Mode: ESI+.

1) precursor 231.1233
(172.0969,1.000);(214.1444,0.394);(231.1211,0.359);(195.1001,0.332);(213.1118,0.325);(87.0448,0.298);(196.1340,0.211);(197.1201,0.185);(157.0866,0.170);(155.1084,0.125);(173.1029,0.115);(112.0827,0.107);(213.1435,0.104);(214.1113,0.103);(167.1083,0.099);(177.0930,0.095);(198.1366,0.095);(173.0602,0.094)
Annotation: Best ion formula, uncertain: C11H19O5+. This scan alone may not settle the call. Some main peaks are unassigned, so the spectrum may be mixed. tR 3.1 min.

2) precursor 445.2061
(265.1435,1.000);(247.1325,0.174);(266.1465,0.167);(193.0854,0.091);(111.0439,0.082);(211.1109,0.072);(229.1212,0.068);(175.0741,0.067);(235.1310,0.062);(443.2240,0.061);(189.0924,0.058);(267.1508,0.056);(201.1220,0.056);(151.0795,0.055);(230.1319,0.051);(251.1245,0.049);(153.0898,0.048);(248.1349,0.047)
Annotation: The ion is C21H33O10+. This scan alone may not settle the call. (p = 0.92). tR 3.0 min.
Assigned peaks: 265.1435 = C15H21O4+ | 247.1325 = C15H19O3+ | 229.1212 = C15H17O2+ | 211.1109 = C15H15O+ | 193.0854 = C11H13O3+ | 111.0439 = C6H7O2+
Chance of each structure for C21H32O10 [M+H]+: dihydrophaseic acid 4-O-glucoside, CC(C=CC1(O)C2(C)COC1(C)CC(OC1OC(CO)C(O)C(O)C1O)C2)=CC(=O)O (0.16) | other (0.84)

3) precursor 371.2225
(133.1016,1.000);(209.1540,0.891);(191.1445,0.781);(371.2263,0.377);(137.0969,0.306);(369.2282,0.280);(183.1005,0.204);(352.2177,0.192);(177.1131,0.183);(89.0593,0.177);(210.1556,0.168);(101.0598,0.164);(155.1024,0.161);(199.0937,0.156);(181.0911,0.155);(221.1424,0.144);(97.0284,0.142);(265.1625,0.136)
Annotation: The ion is C23H31O4+. tR 3.0 min.

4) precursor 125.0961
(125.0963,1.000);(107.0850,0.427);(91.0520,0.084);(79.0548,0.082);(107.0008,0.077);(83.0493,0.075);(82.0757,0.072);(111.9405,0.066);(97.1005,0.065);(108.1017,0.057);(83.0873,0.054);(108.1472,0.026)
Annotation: The ion is C8H13O+. This scan alone may not settle the call. (p = 0.95). tR 3.0 min.
Assigned peaks: 125.0963 = C8H13O+ (precursor) | 107.0850 = C8H11+ loss of H2O | 97.1005 = C7H13+ loss of CO | 83.0493 = C5H7O+ loss of C3H6 | 79.0548 = C6H7+ loss of C2H6O
Chance of each structure for C8H12O [M+H]+: 2,5,5-trimethylcyclopent-2-en-1-one, CC1=CCC(C)(C)C1=O (0.04) | 2,3-Dimethyl-2-cyclohexen-1-one, CC1=C(C)C(=O)CCC1 (0.03) | 3,5-dimethylhexa-2,4-dienal, CC(C)=CC(C)=CC=O (0.03) | CC1=C(C=O)C(C)CC1 (in silico) (0.03) | other (0.87)

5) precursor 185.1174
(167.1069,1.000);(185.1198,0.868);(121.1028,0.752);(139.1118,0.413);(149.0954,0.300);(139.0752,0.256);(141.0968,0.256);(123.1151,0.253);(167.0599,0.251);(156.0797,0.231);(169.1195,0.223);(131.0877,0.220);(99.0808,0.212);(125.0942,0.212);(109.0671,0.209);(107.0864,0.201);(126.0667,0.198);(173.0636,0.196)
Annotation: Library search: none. No formula scored well. Neutral losses: H2O to 167.1069, 2 H2O to 149.0954, CH2O2 to 139.1118, C2H6O to 139.0752. Small ions: 107.0864 C8H11+, 99.0808 C6H11O+. tR 3.1 min.

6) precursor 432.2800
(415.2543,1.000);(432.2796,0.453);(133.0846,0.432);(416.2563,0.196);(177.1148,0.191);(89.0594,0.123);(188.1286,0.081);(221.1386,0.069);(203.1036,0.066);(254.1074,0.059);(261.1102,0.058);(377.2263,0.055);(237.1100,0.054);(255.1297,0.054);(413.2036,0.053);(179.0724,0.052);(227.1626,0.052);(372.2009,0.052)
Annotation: Best ion formula, uncertain: C18H42NO10+. This ion alone may not settle the call. (p = 0.89). tR 3.1 min.
Assigned peaks: 432.2796 = C18H42NO10+ (precursor) | 415.2543 = C18H39O10+ loss of NH3 | 221.1386 = C10H21O5+ | 188.1286 = C9H18NO3+ | 177.1148 = C11H15NO+• | 89.0594 = C4H9O2+

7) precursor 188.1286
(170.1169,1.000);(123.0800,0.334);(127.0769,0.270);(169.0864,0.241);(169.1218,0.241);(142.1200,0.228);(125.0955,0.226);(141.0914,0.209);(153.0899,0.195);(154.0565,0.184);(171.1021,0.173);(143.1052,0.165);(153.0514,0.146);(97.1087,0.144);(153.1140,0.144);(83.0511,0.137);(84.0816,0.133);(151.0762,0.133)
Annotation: C9H18NO3+; most likely C9H17NO3 as [M+H]+. No structure assigned. tR 3.1 min.

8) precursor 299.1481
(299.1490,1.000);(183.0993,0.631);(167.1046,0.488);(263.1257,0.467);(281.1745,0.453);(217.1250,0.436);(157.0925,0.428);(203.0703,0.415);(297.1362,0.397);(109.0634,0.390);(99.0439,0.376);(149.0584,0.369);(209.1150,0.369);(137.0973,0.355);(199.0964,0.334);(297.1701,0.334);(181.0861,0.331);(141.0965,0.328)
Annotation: Best ion formula, uncertain: C15H23O6+. This scan alone may not settle the call. tR 3.0 min.

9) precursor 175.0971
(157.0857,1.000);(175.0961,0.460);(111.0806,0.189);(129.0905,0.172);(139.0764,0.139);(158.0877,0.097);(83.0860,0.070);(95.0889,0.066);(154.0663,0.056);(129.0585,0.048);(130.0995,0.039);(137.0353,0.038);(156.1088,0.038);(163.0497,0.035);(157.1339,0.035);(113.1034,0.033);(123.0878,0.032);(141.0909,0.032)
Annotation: [M+H]+ of C8H14O4, probably Suberic acid, O=C(O)CCCCCCC(=O)O. (p = 0.75). tR 3.1 min.
Assigned peaks: 175.0961 = C8H15O4+ (precursor) | 157.0857 = C8H13O3+ loss of H2O | 139.0764 = C8H11O2+ loss of 2 H2O | 129.0905 = C7H13O2+ loss of CH2O2 | 111.0806 = C7H11O+ loss of CH2O2 + H2O | 83.0860 = C6H11+ loss of C2H4O4
Chance of each structure for C8H14O4 [M+H]+: Suberic acid, O=C(O)CCCCCCC(=O)O (0.75) | other (0.25)

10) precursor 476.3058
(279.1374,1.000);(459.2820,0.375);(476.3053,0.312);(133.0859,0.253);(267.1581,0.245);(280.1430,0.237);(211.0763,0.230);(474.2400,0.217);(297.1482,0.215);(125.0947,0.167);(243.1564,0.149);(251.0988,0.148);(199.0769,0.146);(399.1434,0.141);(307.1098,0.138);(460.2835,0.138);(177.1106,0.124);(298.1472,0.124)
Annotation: Best ion formula, uncertain: C20H46NO11+. This scan alone may not settle the call. Some main peaks are unassigned, so the spectrum may be mixed. tR 3.2 min.

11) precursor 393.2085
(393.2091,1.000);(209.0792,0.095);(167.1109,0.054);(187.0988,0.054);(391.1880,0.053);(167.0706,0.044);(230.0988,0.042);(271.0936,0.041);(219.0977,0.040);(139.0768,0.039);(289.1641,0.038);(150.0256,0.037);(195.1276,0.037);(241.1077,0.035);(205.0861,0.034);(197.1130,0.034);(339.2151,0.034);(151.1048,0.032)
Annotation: Best ion formula, uncertain: C16H34NaO9+. This ion alone may not settle the call. tR 3.0 min.

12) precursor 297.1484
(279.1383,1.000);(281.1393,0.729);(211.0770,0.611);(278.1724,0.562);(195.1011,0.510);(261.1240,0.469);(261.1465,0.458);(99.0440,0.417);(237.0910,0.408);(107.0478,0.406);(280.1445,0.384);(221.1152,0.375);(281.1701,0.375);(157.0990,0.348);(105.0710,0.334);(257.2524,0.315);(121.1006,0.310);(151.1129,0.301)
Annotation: The ion is C19H21O3+. This scan alone may not settle the call. tR 3.2 min.

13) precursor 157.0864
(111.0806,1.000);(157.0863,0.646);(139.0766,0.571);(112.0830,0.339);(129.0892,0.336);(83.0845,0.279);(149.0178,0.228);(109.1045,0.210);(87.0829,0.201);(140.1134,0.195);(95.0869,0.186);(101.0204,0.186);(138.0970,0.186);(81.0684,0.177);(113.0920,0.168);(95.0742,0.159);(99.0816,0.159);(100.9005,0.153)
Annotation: The ion is C8H13O3+. tR 3.2 min.

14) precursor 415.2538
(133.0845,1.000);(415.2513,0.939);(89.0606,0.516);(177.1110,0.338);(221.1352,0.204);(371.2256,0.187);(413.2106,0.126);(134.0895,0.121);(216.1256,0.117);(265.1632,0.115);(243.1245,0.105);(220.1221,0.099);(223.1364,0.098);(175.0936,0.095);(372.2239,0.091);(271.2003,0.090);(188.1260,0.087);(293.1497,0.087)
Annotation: The ion is C18H39O10+. tR 3.1 min.

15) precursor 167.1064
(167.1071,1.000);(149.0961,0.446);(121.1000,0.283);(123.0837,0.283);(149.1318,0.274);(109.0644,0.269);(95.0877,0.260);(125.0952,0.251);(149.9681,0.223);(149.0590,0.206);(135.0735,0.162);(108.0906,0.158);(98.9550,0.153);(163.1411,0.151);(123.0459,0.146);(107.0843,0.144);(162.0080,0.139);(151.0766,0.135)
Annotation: The ion is C10H15O2+. tR 3.0 min.

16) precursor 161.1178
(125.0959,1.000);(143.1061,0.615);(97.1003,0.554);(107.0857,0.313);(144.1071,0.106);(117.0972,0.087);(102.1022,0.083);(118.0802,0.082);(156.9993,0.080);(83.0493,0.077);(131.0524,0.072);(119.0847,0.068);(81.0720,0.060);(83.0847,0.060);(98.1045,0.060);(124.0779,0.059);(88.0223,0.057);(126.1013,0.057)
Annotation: C8H17O3+; most likely C8H16O3 as [M+H]+. No structure assigned. This scan alone may not settle the call. (p = 0.82). tR 3.2 min.
Assigned peaks: 143.1061 = C8H15O2+ loss of H2O | 125.0959 = C8H13O+ loss of 2 H2O | 107.0857 = C8H11+ loss of 3 H2O | 97.1003 = C7H13+ loss of CH2O2 + H2O | 83.0847 = C6H11+ loss of C2H6O3 | 83.0493 = C5H7O+ loss of C3H10O2
Chance of each structure for C8H16O3 [M+H]+: 3-Hydroxyoctanoic acid, CCCCCC(O)CC(=O)O (0.21) | 8-Hydroxyoctanoic acid, O=C(O)CCCCCCCO (0.14) | 7-Hydroxyoctanoic acid, CC(O)CCCCCC(=O)O (0.08) | other (0.57)

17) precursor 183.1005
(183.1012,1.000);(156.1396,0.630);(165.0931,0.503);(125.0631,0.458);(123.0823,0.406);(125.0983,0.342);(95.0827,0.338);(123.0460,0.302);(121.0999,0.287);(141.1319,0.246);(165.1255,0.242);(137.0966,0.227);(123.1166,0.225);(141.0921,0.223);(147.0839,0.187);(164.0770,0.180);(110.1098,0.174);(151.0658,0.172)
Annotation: The ion is C10H15O3+. This scan alone may not settle the call. Some main peaks are unassigned, so the spectrum may be mixed. tR 3.2 min.

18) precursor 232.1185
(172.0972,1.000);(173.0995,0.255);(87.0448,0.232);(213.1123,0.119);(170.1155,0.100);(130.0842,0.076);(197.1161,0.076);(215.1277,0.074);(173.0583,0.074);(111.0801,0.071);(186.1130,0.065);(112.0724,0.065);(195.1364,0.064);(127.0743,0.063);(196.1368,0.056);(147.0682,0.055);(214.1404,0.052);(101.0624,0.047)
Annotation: C10H18NO5+; most likely C10H17NO5 as [M+H]+. No structure assigned. (p = 0.82). tR 3.0 min.
Assigned peaks: 186.1130 = C9H16NO3+ loss of CH2O2 | 172.0972 = C8H14NO3+ loss of C2H4O2 | 111.0801 = C7H11O+ | 87.0448 = C4H7O2+

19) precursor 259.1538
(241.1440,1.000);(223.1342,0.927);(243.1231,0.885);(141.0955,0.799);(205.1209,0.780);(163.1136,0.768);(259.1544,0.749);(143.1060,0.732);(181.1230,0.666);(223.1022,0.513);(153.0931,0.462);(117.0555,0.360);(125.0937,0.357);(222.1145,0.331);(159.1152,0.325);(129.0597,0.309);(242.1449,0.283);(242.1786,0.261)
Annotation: Best ion formula, uncertain: C13H23O5+. Some main peaks are unassigned, so the spectrum may be mixed. tR 3.0 min.

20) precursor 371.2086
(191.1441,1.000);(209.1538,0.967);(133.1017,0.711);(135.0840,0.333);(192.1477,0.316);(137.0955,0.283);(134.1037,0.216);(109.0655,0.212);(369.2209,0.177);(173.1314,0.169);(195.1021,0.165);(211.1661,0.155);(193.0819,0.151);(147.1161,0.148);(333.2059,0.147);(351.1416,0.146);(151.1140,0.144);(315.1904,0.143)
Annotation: Best ion formula, uncertain: C19H31O7+. (p = 0.57). tR 3.0 min.
Assigned peaks: 209.1538 = C13H21O2+ | 195.1021 = C11H15O3+ | 191.1441 = C13H19O+ | 173.1314 = C13H17+ | 147.1161 = C11H15+ | 137.0955 = C9H13O+ | 133.1017 = C10H13+ | 109.0655 = C7H9O+

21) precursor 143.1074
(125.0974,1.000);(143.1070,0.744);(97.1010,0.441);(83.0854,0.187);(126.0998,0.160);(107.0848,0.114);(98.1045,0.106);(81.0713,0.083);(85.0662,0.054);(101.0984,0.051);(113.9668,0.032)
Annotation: The ion is C8H15O2+. This scan alone may not settle the call. tR 3.2 min.

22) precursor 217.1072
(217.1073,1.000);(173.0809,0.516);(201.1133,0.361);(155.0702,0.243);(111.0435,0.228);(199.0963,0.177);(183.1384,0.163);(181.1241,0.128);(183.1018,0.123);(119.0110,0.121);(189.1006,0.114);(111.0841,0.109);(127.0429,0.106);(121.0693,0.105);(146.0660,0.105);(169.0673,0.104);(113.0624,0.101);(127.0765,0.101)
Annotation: Best ion formula, uncertain: C10H17O5+. tR 3.2 min.

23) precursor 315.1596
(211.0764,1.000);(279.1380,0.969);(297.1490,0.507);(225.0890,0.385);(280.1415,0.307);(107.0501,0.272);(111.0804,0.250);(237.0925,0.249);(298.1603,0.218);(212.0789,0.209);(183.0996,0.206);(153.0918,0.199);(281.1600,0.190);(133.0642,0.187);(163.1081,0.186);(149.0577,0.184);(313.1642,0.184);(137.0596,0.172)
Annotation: C19H23O4+; most likely C19H22O4 as [M+H]+. No structure assigned. (p = 0.78). tR 3.2 min.
Assigned peaks: 297.1490 = C19H21O3+ loss of H2O | 279.1380 = C19H19O2+ loss of 2 H2O | 237.0925 = C16H13O2+ loss of C3H10O2 | 211.0764 = C14H11O2+ | 153.0918 = C9H13O2+ | 137.0596 = C8H9O2+ | 133.0642 = C9H9O+ | 111.0804 = C7H11O+ | 107.0501 = C7H7O+

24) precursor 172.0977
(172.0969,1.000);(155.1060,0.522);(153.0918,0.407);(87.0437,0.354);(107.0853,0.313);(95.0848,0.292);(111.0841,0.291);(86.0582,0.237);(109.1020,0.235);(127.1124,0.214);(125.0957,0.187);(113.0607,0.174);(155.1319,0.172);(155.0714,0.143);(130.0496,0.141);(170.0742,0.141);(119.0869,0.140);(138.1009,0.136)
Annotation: C8H14NO3+; most likely C8H13NO3 as [M+H]+. No structure assigned. tR 3.0 min.

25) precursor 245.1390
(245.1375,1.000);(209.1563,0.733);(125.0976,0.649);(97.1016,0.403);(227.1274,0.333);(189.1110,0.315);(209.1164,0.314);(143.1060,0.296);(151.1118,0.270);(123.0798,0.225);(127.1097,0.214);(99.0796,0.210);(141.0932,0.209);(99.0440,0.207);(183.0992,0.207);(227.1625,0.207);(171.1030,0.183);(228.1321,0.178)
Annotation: Best ion formula, uncertain: C12H21O5+. tR 3.2 min.

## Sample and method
Listed for the study as a whole: Homo sapiens, environmental samples
Mass spectrometer: maXis
Preparation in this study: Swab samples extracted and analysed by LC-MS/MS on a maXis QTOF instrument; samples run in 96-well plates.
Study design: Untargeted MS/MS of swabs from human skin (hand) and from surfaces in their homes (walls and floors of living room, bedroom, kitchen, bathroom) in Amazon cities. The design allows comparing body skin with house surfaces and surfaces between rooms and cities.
This injection: material: house wall surface
Project: Amazon skin and environmental samples
